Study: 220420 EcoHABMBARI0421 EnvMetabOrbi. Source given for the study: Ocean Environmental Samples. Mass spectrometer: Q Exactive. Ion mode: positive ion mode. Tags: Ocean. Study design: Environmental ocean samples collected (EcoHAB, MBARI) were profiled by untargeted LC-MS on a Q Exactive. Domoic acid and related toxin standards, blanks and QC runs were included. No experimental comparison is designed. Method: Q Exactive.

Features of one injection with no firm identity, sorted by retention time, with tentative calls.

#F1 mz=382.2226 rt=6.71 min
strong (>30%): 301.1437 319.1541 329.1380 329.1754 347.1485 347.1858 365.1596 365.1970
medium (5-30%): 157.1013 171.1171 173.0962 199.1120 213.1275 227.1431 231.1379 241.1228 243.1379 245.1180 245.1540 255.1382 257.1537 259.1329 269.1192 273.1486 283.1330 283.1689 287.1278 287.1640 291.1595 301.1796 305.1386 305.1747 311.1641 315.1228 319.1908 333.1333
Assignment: Likely formula C20H28O6 ([M+NH4]+, ion C20H32NO6+).
Peak assignments: 157.1013: C12H13+; 171.1171: C13H15+; 173.0962: C12H13O+; 199.1120: C14H15O+ (loss of C6H17NO5); 231.1379: C15H19O2+ (loss of C5H13NO4); 245.1540: C16H21O2+ (loss of C4H11NO4); 255.1382: C17H19O2+ (loss of C3H13NO4); 257.1537: C17H21O2+ (loss of C3H11NO4); 273.1486: C17H21O3+ (loss of C3H11NO3); 283.1330: C18H19O3+ (loss of C2H13NO3); 283.1689: C19H23O2+ (loss of CH9NO4); 287.1278: C17H19O4+ (loss of C3H13NO2); 287.1640: C18H23O3+ (loss of C2H9NO3); 291.1595: C17H23O4+ (loss of C3H9NO2); 301.1437: C18H21O4+ (loss of C2H11NO2); 301.1796: C19H25O3+ (loss of CH7NO3); 305.1386: C17H21O5+ (loss of C3H11NO); 305.1747: C18H25O4+ (loss of C2H7NO2); 311.1641: C20H23O3+ (loss of H9NO3); 319.1541: C18H23O5+ (loss of C2H9NO); 319.1908: C19H27O4+ (loss of CH5NO2); 329.1754: C20H25O4+ (loss of 2 H2O + NH3); 347.1858: C20H27O5+ (loss of H2O + NH3); 365.1970: C20H29O6+ (loss of NH3)

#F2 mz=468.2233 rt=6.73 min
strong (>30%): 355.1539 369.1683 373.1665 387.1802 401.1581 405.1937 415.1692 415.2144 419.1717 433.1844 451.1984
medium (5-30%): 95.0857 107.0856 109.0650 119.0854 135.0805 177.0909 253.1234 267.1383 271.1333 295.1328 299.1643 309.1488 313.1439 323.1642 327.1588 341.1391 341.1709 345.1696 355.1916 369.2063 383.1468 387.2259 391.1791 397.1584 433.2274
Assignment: Likely formula C23H30O9 ([M+NH4]+, ion C23H34NO9+).

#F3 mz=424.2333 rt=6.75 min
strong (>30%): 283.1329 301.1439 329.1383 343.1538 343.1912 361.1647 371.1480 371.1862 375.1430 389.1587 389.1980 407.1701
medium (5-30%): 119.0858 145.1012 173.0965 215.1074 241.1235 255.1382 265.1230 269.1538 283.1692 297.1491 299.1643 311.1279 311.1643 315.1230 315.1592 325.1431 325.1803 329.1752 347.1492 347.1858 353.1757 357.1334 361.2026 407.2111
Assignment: Likely formula C22H30O7 ([M+NH4]+, ion C22H34NO7+).
Peak assignments: 119.0858: C9H11+; 145.1012: C11H13+; 173.0965: C12H13O+; 215.1074: C14H15O2+; 283.1692: C19H23O2+ (loss of C3H11NO5); 297.1491: C19H21O3+ (loss of C3H13NO4); 299.1643: C19H23O3+ (loss of C3H11NO4); 311.1279: C19H19O4+ (loss of C3H15NO3); 311.1643: C20H23O3+ (loss of C2H11NO4); 315.1592: C19H23O4+ (loss of C3H11NO3); 325.1431: C20H21O4+ (loss of C2H13NO3); 325.1803: C21H25O3+ (loss of CH9NO4); 329.1383: C19H21O5+ (loss of C3H13NO2); 329.1752: C20H25O4+ (loss of C2H9NO3); 343.1538: C20H23O5+ (loss of C2H11NO2); 343.1912: C21H27O4+ (loss of CH7NO3); 347.1492: C19H23O6+ (loss of C3H11NO); 347.1858: C20H27O5+ (loss of C2H7NO2); 353.1757: C22H25O4+ (loss of H9NO3); 361.1647: C20H25O6+ (loss of C2H9NO); 371.1862: C22H27O5+ (loss of 2 H2O + NH3)

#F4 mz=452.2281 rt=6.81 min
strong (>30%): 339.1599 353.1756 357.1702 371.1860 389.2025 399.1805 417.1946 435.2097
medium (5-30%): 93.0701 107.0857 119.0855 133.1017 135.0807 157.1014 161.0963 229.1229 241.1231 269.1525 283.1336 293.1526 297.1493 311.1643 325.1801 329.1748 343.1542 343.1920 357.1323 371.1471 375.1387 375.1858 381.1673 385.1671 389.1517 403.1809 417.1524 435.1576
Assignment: Likely formula C23H30O8 ([M+NH4]+, ion C23H34NO8+). This scan alone may not settle the call.
Peak assignments: 93.0701: C7H9+; 107.0857: C8H11+; 119.0855: C9H11+; 133.1017: C10H13+; 135.0807: C9H11O+; 157.1014: C12H13+; 161.0963: C11H13O+; 229.1229: C15H17O2+; 241.1231: C16H17O2+; 311.1643: C20H23O3+ (loss of C3H11NO5); 325.1801: C21H25O3+ (loss of C2H9NO5); 329.1748: C20H25O4+ (loss of C3H9NO4); 339.1599: C21H23O4+ (loss of C2H11NO4); 343.1542: C20H23O5+ (loss of C3H11NO3); 353.1756: C22H25O4+ (loss of CH9NO4); 357.1702: C21H25O5+ (loss of C2H9NO3); 371.1860: C22H27O5+ (loss of CH7NO3); 399.1805: C23H27O6+ (loss of 2 H2O + NH3)

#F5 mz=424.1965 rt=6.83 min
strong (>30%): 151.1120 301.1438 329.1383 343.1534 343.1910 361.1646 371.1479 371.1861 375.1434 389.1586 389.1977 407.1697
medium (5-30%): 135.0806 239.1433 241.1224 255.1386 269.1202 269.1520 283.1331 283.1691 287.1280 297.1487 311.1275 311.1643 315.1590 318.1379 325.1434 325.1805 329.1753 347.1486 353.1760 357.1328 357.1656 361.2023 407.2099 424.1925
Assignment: Likely formula C21H26O8 ([M+NH4]+, ion C21H30NO8+).
Peak assignments: 135.0806: C9H11O+; 151.1120: C10H15O+; 239.1433: C17H19O+ (loss of C4H11NO7); 241.1224: C16H17O2+ (loss of C5H13NO6); 255.1386: C17H19O2+ (loss of C4H11NO6); 283.1331: C18H19O3+ (loss of C3H11NO5); 283.1691: C19H23O2+ (loss of C2H7NO6); 287.1280: C17H19O4+ (loss of C4H11NO4); 297.1487: C19H21O3+ (loss of C2H9NO5); 301.1438: C18H21O4+ (loss of C3H9NO4); 311.1275: C19H19O4+ (loss of C2H11NO4); 311.1643: C20H23O3+ (loss of CH7NO5); 315.1590: C19H23O4+ (loss of C2H7NO4); 325.1434: C20H21O4+ (loss of CH9NO4); 329.1383: C19H21O5+ (loss of C2H9NO3); 329.1753: C20H25O4+ (loss of CH5NO4); 347.1486: C19H23O6+ (loss of C2H7NO2); 357.1328: C20H21O6+ (loss of CH9NO2); 361.1646: C20H25O6+ (loss of CH5NO2); 375.1434: C20H23O7+ (loss of CH7NO); 407.1697: C21H27O8+ (loss of NH3); 424.1925: C21H30NO8+ (precursor)

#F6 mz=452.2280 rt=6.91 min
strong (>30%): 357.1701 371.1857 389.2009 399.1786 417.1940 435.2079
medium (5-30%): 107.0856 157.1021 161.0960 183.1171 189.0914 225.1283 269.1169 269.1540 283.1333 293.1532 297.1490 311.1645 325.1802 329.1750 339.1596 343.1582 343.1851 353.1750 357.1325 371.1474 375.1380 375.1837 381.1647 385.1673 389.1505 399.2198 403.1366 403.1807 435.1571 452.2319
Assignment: Ion formula probably C23H34NO8+. This ion alone may not settle the call.

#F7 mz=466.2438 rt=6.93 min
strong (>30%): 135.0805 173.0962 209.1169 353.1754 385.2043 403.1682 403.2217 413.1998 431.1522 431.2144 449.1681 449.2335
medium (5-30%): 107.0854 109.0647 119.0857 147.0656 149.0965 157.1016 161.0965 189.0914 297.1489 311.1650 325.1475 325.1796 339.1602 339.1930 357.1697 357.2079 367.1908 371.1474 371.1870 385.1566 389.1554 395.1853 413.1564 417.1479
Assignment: The ion is C24H36NO8+. This scan alone may not settle the call.
Peak assignments: 107.0854: C8H11+; 109.0647: C7H9O+; 119.0857: C9H11+; 135.0805: C9H11O+; 147.0656: C6H11O4+; 149.0965: C10H13O+; 157.1016: C12H13+; 161.0965: C11H13O+; 173.0962: C12H13O+; 189.0914: C12H13O2+; 209.1169: C12H17O3+; 325.1796: C21H25O3+ (loss of C3H11NO5); 339.1602: C21H23O4+ (loss of C3H13NO4); 353.1754: C22H25O4+ (loss of C2H11NO4); 357.1697: C21H25O5+ (loss of C3H11NO3); 367.1908: C23H27O4+ (loss of CH9NO4); 395.1853: C24H27O5+ (loss of H9NO3); 403.2217: C19H33NO8+•

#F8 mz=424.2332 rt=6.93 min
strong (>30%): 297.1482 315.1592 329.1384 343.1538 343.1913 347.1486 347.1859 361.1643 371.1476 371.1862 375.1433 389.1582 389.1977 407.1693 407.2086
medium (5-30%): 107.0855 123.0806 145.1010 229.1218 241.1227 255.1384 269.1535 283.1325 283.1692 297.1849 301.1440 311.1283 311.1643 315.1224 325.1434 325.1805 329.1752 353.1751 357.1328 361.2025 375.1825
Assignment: Likely formula C22H30O7 ([M+NH4]+, ion C22H34NO7+).
Peak assignments: 107.0855: C8H11+; 123.0806: C8H11O+; 145.1010: C11H13+; 229.1218: C15H17O2+ (loss of C7H17NO5); 283.1692: C19H23O2+ (loss of C3H11NO5); 297.1482: C19H21O3+ (loss of C3H13NO4); 297.1849: C20H25O2+ (loss of C2H9NO5); 311.1283: C19H19O4+ (loss of C3H15NO3); 311.1643: C20H23O3+ (loss of C2H11NO4); 315.1592: C19H23O4+ (loss of C3H11NO3); 325.1434: C20H21O4+ (loss of C2H13NO3); 325.1805: C21H25O3+ (loss of CH9NO4); 329.1384: C19H21O5+ (loss of C3H13NO2); 329.1752: C20H25O4+ (loss of C2H9NO3); 343.1538: C20H23O5+ (loss of C2H11NO2); 343.1913: C21H27O4+ (loss of CH7NO3); 347.1486: C19H23O6+ (loss of C3H11NO); 347.1859: C20H27O5+ (loss of C2H7NO2); 353.1751: C22H25O4+ (loss of H9NO3); 361.1643: C20H25O6+ (loss of C2H9NO); 361.2025: C21H29O5+ (loss of CH5NO2); 371.1862: C22H27O5+ (loss of 2 H2O + NH3)

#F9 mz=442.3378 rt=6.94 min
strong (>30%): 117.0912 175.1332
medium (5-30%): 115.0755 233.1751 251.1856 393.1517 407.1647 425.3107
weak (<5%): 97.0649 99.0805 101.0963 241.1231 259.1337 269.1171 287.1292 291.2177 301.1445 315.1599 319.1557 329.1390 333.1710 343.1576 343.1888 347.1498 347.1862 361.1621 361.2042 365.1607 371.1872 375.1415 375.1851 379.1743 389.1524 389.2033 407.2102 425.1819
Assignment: Likely PPG (7), CC(O)COC(C)COC(C)COC(C)COC(C)COC(C)COC(C)CO (C21H44O8, [M+NH4]+). Class: Organooxygen compounds.
Structure candidates for C21H44O8 [M+NH4]+, most likely first: 73% PPG (7), CC(O)COC(C)COC(C)COC(C)COC(C)COC(C)COC(C)CO; 4% CC(O)COCC(C)OCC(C)OCC(C)OCC(C)OCC(C)OCC(C)O; 23% other
Peak assignments: 115.0755: C6H11O2+; 117.0912: C6H13O2+; 175.1332: C9H19O3+; 233.1751: C12H25O4+; 251.1856: C12H27O5+ (loss of C9H21NO3); 425.3107: C21H45O8+ (loss of NH3)

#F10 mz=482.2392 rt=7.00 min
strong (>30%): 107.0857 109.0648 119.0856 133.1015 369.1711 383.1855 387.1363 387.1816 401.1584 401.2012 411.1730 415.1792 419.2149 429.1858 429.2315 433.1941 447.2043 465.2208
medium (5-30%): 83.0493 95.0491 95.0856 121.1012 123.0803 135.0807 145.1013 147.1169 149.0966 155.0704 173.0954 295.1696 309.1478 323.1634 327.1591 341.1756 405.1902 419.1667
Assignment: The ion is C24H36NO9+.
Peak assignments: 83.0493: C5H7O+; 95.0491: C6H7O+; 95.0856: C7H11+; 107.0857: C8H11+; 109.0648: C7H9O+; 119.0856: C9H11+; 121.1012: C9H13+; 123.0803: C8H11O+; 133.1015: C10H13+; 135.0807: C9H11O+; 145.1013: C11H13+; 147.1169: C11H15+; 149.0966: C10H13O+; 155.0704: C8H11O3+; 173.0954: C12H13O+; 341.1756: C21H25O4+ (loss of C3H11NO5); 369.1711: C22H25O5+ (loss of C2H11NO4); 383.1855: C23H27O5+ (loss of CH9NO4); 387.1816: C22H27O6+ (loss of C2H9NO3); 405.1902: C22H29O7+ (loss of C2H7NO2); 419.2149: C19H33NO9+•

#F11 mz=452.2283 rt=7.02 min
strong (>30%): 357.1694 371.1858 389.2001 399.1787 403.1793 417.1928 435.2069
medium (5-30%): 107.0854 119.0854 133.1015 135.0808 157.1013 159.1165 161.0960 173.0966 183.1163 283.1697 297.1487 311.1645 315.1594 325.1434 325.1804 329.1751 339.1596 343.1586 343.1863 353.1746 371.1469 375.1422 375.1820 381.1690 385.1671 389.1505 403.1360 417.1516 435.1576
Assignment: Likely formula C23H30O8 ([M+NH4]+, ion C23H34NO8+).

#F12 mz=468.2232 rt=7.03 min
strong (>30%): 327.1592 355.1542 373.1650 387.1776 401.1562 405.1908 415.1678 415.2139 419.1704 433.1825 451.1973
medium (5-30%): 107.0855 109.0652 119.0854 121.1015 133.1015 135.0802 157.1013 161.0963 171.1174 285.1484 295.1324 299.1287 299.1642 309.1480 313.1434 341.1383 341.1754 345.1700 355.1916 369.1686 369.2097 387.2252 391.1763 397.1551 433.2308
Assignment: Likely formula C23H30O9 ([M+NH4]+, ion C23H34NO9+).
Peak assignments: 107.0855: C8H11+; 109.0652: C7H9O+; 119.0854: C9H11+; 121.1015: C9H13+; 133.1015: C10H13+; 135.0802: C9H11O+; 157.1013: C12H13+; 161.0963: C11H13O+; 171.1174: C13H15+; 285.1484: C18H21O3+ (loss of C5H13NO6); 299.1642: C19H23O3+ (loss of C4H11NO6); 309.1480: C20H21O3+ (loss of C3H13NO6); 327.1592: C20H23O4+ (loss of C3H11NO5); 341.1383: C20H21O5+ (loss of C3H13NO4); 341.1754: C21H25O4+ (loss of C2H9NO5); 345.1700: C20H25O5+ (loss of C3H9NO4); 355.1542: C21H23O5+ (loss of C2H11NO4); 355.1916: C22H27O4+ (loss of CH7NO5); 373.1650: C21H25O6+ (loss of C2H9NO3); 391.1763: C21H27O7+ (loss of C2H7NO2); 405.1908: C22H29O7+ (loss of CH5NO2); 419.1704: C22H27O8+ (loss of CH7NO); 451.1973: C23H31O9+ (loss of NH3)

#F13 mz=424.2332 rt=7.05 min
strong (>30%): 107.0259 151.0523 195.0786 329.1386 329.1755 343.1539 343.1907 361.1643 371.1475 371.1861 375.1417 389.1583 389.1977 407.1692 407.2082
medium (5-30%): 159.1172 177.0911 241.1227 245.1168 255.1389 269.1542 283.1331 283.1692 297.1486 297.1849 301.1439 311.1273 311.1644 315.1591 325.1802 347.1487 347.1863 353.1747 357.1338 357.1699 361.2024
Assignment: Likely formula C22H30O7 ([M+NH4]+, ion C22H34NO7+).
Peak assignments: 159.1172: C12H15+; 177.0911: C11H13O2+; 245.1168: C15H17O3+ (loss of C7H17NO4); 283.1692: C19H23O2+ (loss of C3H11NO5); 297.1486: C19H21O3+ (loss of C3H13NO4); 297.1849: C20H25O2+ (loss of C2H9NO5); 311.1273: C19H19O4+ (loss of C3H15NO3); 311.1644: C20H23O3+ (loss of C2H11NO4); 315.1591: C19H23O4+ (loss of C3H11NO3); 325.1802: C21H25O3+ (loss of CH9NO4); 329.1386: C19H21O5+ (loss of C3H13NO2); 329.1755: C20H25O4+ (loss of C2H9NO3); 343.1539: C20H23O5+ (loss of C2H11NO2); 343.1907: C21H27O4+ (loss of CH7NO3); 347.1487: C19H23O6+ (loss of C3H11NO); 347.1863: C20H27O5+ (loss of C2H7NO2); 353.1747: C22H25O4+ (loss of H9NO3); 357.1699: C21H25O5+ (loss of CH9NO2); 361.1643: C20H25O6+ (loss of C2H9NO); 361.2024: C21H29O5+ (loss of CH5NO2); 371.1861: C22H27O5+ (loss of 2 H2O + NH3); 407.2082: C22H31O7+ (loss of NH3)

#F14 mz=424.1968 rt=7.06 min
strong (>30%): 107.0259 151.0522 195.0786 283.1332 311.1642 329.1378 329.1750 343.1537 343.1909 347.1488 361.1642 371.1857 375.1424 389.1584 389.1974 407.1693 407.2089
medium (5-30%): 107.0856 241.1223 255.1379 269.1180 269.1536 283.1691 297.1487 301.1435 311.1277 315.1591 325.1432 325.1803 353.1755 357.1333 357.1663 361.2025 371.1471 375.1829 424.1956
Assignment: Likely formula C21H26O8 ([M+NH4]+, ion C21H30NO8+).

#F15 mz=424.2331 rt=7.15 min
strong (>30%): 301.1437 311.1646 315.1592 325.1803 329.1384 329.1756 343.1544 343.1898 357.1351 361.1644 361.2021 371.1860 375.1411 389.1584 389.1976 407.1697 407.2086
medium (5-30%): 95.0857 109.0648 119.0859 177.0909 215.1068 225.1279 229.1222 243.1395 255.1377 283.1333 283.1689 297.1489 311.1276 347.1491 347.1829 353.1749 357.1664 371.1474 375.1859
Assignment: Likely formula C22H30O7 ([M+NH4]+, ion C22H34NO7+).
Peak assignments: 95.0857: C7H11+; 109.0648: C7H9O+; 119.0859: C9H11+; 177.0909: C11H13O2+; 215.1068: C14H15O2+; 225.1279: C16H17O+ (loss of C6H17NO6); 229.1222: C15H17O2+ (loss of C7H17NO5); 283.1689: C19H23O2+ (loss of C3H11NO5); 297.1489: C19H21O3+ (loss of C3H13NO4); 311.1276: C19H19O4+ (loss of C3H15NO3); 311.1646: C20H23O3+ (loss of C2H11NO4); 315.1592: C19H23O4+ (loss of C3H11NO3); 325.1803: C21H25O3+ (loss of CH9NO4); 329.1384: C19H21O5+ (loss of C3H13NO2); 329.1756: C20H25O4+ (loss of C2H9NO3); 343.1544: C20H23O5+ (loss of C2H11NO2); 347.1491: C19H23O6+ (loss of C3H11NO); 353.1749: C22H25O4+ (loss of H9NO3); 361.1644: C20H25O6+ (loss of C2H9NO); 361.2021: C21H29O5+ (loss of CH5NO2); 371.1860: C22H27O5+ (loss of 2 H2O + NH3)

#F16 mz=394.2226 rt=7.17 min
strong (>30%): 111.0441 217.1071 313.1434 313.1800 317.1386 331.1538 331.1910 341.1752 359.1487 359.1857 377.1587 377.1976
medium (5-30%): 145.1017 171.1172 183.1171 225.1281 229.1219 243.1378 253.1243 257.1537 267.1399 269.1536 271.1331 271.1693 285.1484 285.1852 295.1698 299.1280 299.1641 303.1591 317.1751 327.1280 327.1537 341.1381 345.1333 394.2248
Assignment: Likely formula C21H28O6 ([M+NH4]+, ion C21H32NO6+).
Peak assignments: 111.0441: C6H7O2+; 145.1017: C11H13+; 171.1172: C13H15+; 183.1171: C14H15+; 217.1071: C10H17O5+ (loss of C11H15NO); 229.1219: C15H17O2+ (loss of C6H15NO4); 243.1378: C16H19O2+ (loss of C5H13NO4); 257.1537: C17H21O2+ (loss of C4H11NO4); 269.1536: C18H21O2+ (loss of C3H11NO4); 271.1693: C18H23O2+ (loss of C3H9NO4); 285.1484: C18H21O3+ (loss of C3H11NO3); 285.1852: C19H25O2+ (loss of C2H7NO4); 295.1698: C20H23O2+ (loss of CH9NO4); 299.1280: C18H19O4+ (loss of C3H13NO2); 299.1641: C19H23O3+ (loss of C2H9NO3); 303.1591: C18H23O4+ (loss of C3H9NO2); 313.1434: C19H21O4+ (loss of C2H11NO2); 313.1800: C20H25O3+ (loss of CH7NO3); 317.1386: C18H21O5+ (loss of C3H11NO); 317.1751: C19H25O4+ (loss of C2H7NO2); 331.1538: C19H23O5+ (loss of C2H9NO); 331.1910: C20H27O4+ (loss of CH5NO2); 341.1752: C21H25O4+ (loss of 2 H2O + NH3); 359.1857: C21H27O5+ (loss of H2O + NH3); 394.2248: C21H32NO6+ (precursor)
